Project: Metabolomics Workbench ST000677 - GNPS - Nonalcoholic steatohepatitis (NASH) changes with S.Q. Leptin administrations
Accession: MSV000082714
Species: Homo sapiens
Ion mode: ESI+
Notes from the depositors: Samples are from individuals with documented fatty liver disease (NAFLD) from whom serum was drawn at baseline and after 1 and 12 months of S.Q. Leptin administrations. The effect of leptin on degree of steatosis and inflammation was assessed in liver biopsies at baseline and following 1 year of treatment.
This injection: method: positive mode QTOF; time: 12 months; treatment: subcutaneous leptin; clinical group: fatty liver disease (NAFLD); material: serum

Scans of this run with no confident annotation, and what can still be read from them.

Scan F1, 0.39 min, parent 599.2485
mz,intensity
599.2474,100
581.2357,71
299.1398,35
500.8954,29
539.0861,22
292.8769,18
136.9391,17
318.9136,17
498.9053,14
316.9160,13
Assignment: Ion formula probably C33H35N4O7+.

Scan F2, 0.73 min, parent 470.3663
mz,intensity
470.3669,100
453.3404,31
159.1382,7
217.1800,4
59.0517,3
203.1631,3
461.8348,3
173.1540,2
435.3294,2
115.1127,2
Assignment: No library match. Ranked ion formulas (unconfirmed): C27H52NO3S+ (60% of fragment height). Losses from the precursor: NH3 to 453.3404. By mass alone: 173.1540 C10H21O2+, 159.1382 C9H19O2+.

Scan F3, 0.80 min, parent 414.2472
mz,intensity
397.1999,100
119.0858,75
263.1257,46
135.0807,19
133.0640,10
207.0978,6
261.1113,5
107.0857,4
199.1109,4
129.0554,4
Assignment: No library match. No formula scored well. By mass alone: 135.0807 C9H11O+, 119.0858 C9H11+.

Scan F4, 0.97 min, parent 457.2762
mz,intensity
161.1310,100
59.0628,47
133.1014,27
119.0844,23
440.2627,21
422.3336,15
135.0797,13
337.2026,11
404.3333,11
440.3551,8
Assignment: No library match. No formula scored well. By mass alone: 133.1014 C10H13+.

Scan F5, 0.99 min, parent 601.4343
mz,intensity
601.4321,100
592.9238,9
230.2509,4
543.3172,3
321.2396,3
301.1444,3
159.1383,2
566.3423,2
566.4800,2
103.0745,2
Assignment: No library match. No formula scored well. By mass alone: 159.1383 C9H19O2+.

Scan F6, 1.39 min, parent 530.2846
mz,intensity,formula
389.2689,100,C24H37O4+ (C2H8NO4P lost)
281.2469,54,C18H33O2+
471.2465,37,
317.2651,28,
479.1847,26,
520.3384,15,
299.2579,15,C18H35O3+
513.4150,15,
263.2374,13,C18H31O+
477.3893,12,
Assignment: Ion formula probably C26H45NO8P+. This scan alone may not settle the call. (p = 0.76)

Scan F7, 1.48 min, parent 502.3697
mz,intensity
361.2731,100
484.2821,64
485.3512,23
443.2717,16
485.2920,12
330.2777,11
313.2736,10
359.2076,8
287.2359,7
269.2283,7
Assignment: Ion formula probably C27H52NO7+. This scan alone may not settle the call.

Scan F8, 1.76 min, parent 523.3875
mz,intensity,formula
184.0731,100,C5H15NO4P+
505.3468,54,
185.0757,30,
104.1073,19,C5H14NO+
521.6928,5,
105.1102,5,
340.2916,5,
125.0000,5,C2H6O4P+
86.0974,3,
446.2752,3,
Assignment: Tentatively the lipid LPC O-18:2 (C26H52NO6P, [M+NH4]+). (p = 0.53)
